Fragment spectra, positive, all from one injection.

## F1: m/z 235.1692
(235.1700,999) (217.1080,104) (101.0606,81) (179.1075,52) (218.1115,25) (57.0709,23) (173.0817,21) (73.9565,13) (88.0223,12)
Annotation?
By mass alone: 101.0606 C5H9O2+. No formula scored well. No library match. tR 52 s.

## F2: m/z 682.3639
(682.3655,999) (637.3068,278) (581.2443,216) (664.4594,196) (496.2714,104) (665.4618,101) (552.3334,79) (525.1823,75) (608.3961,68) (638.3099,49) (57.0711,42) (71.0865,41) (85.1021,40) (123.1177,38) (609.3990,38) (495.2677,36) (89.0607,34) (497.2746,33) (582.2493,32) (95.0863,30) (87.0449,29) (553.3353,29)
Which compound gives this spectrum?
By mass alone: 123.1177 C9H15+, 95.0863 C7H11+, 89.0607 C4H9O2+, 87.0449 C4H7O2+, 85.1021 C6H13+, 71.0865 C5H11+. No formula scored well. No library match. tR 69 s.

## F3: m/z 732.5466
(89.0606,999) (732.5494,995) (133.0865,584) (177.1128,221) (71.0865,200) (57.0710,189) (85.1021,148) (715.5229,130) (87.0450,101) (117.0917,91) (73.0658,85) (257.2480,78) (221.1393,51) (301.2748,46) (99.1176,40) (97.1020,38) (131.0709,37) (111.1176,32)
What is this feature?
By mass alone: 133.0865 C6H13O3+, 117.0917 C6H13O2+, 89.0606 C4H9O2+, 87.0450 C4H7O2+, 85.1021 C6H13+, 73.0658 C4H9O+, 71.0865 C5H11+. No formula scored well. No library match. tR 75 s.

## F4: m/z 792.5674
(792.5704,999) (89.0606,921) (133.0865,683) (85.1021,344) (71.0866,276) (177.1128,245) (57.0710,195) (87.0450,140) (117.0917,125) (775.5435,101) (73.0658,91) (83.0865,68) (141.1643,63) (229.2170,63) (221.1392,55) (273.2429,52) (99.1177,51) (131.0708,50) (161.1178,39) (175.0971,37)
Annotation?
By mass alone: 141.1643 C10H21+, 133.0865 C6H13O3+, 131.0708 C6H11O3+, 117.0917 C6H13O2+, 99.1177 C7H15+, 89.0606 C4H9O2+, 87.0450 C4H7O2+, 85.1021 C6H13+, 83.0865 C6H11+, 73.0658 C4H9O+, 71.0866 C5H11+. No formula scored well. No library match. tR 76 s.

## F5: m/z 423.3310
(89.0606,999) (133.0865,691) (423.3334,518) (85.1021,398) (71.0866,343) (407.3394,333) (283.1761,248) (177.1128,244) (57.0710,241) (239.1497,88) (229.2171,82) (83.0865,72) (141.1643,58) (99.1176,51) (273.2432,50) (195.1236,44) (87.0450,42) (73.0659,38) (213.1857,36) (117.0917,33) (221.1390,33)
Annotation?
By mass alone: 141.1643 C10H21+, 133.0865 C6H13O3+, 99.1176 C7H15+, 89.0606 C4H9O2+, 85.1021 C6H13+, 83.0865 C6H11+, 71.0866 C5H11+. No formula scored well. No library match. tR 77 s.

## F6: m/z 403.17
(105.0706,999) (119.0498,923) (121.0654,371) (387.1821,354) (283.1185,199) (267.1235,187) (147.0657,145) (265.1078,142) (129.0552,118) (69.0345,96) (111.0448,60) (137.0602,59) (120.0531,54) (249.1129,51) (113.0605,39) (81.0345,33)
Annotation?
By mass alone: 129.0552 C6H9O3+, 121.0654 C8H9O+, 111.0448 C6H7O2+, 105.0706 C8H9+, 69.0345 C4H5O+. No formula scored well. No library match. tR 79 s.

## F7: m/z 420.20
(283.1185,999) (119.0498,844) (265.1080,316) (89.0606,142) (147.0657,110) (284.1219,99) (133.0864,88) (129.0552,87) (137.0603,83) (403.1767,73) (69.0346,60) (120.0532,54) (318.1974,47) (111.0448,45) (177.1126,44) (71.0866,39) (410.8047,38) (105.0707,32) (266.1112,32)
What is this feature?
By mass alone: 133.0864 C6H13O3+, 129.0552 C6H9O3+, 89.0606 C4H9O2+. No formula scored well. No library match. tR 80 s.

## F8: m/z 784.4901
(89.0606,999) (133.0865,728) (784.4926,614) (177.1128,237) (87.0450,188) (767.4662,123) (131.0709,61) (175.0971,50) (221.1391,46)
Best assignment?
By mass alone: 133.0865 C6H13O3+, 131.0709 C6H11O3+, 89.0606 C4H9O2+, 87.0450 C4H7O2+. No formula scored well. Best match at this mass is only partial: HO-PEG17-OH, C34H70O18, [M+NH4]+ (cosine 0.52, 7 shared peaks). tR 88 s.

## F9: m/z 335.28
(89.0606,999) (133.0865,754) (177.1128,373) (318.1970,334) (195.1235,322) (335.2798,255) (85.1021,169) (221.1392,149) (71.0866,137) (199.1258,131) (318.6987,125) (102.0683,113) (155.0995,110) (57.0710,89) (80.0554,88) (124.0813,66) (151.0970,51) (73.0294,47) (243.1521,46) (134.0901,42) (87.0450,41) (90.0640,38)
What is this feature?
By mass alone: 133.0865 C6H13O3+, 89.0606 C4H9O2+, 85.1021 C6H13+, 71.0866 C5H11+. No formula scored well. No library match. tR 88 s.

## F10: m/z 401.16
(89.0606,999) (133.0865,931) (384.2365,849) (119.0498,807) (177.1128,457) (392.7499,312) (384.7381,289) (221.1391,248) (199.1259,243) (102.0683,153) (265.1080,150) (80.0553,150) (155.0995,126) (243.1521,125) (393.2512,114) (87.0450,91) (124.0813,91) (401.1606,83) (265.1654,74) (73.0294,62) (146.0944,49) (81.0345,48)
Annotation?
By mass alone: 133.0865 C6H13O3+, 89.0606 C4H9O2+, 87.0450 C4H7O2+, 73.0294 C3H5O2+. No formula scored well. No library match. tR 89 s.

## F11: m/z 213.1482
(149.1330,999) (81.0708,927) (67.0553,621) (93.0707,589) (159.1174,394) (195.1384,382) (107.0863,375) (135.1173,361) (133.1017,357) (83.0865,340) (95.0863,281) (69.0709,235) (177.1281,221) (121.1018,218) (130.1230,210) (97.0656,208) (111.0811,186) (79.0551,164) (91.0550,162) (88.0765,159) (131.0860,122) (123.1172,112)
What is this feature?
By mass alone: 149.1330 C11H17+, 135.1173 C10H15+, 123.1172 C9H15+, 121.1018 C9H13+, 111.0811 C7H11O+, 107.0863 C8H11+, 97.0656 C6H9O+, 95.0863 C7H11+, 93.0707 C7H9+, 83.0865 C6H11+, 81.0708 C6H9+, 79.0551 C6H7+, 69.0709 C5H9+. No formula scored well. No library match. tR 122 s.

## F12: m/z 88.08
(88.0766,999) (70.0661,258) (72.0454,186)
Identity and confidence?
No formula scored well. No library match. tR 124 s.

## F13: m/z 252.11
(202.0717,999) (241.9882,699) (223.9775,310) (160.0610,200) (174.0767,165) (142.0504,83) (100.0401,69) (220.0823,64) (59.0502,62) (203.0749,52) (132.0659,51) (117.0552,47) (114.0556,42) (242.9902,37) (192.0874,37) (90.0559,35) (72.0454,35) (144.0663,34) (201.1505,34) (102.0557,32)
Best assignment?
By mass alone: 132.0659 C5H10NO3+, 100.0401 C4H6NO2+. No formula scored well. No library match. tR 126 s.

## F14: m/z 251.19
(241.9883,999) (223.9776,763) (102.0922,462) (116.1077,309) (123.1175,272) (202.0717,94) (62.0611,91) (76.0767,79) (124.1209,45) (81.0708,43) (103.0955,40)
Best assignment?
By mass alone: 116.1077 C6H14NO+, 102.0922 C5H12NO+, 76.0767 C3H10NO+. No formula scored well. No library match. tR 138 s.

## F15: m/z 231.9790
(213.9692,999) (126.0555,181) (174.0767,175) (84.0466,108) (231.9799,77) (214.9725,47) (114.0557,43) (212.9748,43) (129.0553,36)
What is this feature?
No formula scored well. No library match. tR 140 s.

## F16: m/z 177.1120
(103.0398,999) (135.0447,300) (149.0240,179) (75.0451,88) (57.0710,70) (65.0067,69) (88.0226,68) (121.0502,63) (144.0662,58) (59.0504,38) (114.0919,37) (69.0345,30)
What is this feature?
By mass alone: 121.0502 C4H9O4+, 103.0398 C4H7O3+. No formula scored well. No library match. tR 142 s.

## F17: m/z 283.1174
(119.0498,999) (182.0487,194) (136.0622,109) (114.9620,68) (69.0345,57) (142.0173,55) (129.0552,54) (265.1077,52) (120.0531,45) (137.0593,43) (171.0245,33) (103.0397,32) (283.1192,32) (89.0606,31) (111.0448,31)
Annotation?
By mass alone: 136.0622 C5H6N5+, 129.0552 C6H9O3+, 69.0345 C4H5O+. No formula scored well. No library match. tR 149 s.

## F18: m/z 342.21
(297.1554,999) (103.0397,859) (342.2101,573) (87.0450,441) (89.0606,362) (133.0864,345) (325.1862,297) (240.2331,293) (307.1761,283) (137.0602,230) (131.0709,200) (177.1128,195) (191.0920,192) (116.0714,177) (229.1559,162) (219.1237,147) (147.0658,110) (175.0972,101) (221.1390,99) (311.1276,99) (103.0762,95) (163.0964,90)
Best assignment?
By mass alone: 133.0864 C6H13O3+, 131.0709 C6H11O3+, 116.0714 C5H10NO2+, 103.0762 C5H11O2+, 103.0397 C4H7O3+, 89.0606 C4H9O2+, 87.0450 C4H7O2+. No formula scored well. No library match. tR 151 s.

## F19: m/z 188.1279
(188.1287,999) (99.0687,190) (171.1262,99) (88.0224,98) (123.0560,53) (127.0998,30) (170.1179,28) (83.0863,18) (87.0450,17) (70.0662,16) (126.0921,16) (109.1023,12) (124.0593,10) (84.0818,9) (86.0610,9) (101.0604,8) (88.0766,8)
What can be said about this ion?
By mass alone: 126.0921 C7H12NO+, 109.1023 C8H13+, 87.0450 C4H7O2+, 83.0863 C6H11+, 70.0662 C4H8N+. No formula scored well. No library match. tR 158 s.

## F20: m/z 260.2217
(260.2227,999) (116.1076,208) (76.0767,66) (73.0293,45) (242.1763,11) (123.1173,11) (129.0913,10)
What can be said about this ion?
By mass alone: 116.1076 C6H14NO+, 76.0767 C3H10NO+, 73.0293 C3H5O2+. No formula scored well. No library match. tR 170 s.

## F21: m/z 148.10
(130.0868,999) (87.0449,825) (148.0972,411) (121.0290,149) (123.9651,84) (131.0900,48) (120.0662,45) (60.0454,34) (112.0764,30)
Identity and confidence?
No formula scored well. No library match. tR 176 s.

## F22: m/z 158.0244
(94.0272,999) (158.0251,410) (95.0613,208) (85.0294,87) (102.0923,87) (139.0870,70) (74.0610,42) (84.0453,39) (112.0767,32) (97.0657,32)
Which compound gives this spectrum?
By mass alone: 95.0613 C5H7N2+. No formula scored well. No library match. tR 183 s.

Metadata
Source: Avena barbata
Acquired on: Q Exactive
Preparation in this study: Root exudates extracted with methanol; LC-MS/MS on Q Exactive in positive ionization mode.
Study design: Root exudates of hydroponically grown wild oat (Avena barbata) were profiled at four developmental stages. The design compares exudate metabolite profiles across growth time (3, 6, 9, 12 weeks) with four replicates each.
Run details: method: positive mode, MS/MS, Q Exactive; extract: methanol; time: 3 weeks; material: root exudate; setting: hydroponic culture
Study: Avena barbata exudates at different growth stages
